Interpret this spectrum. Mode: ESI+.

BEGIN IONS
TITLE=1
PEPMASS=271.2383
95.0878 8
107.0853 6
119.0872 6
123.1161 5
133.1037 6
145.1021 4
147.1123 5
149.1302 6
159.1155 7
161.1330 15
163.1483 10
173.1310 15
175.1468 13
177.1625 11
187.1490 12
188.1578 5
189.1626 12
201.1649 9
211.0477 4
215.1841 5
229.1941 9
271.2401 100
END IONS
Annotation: Small ions: 163.1483 C12H19+. Ranked ion formulas (unconfirmed): C15H31N2O2+ (50% of fragment height). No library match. Elutes at 8.2 min.

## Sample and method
Source given for the study: eudicotyledons
Acquired on: Maxis II q-TOF
Preparation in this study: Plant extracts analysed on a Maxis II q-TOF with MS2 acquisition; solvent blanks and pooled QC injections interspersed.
Material: stem
Data set: Various plant parts
Tags: Euphorbia, LC-MS
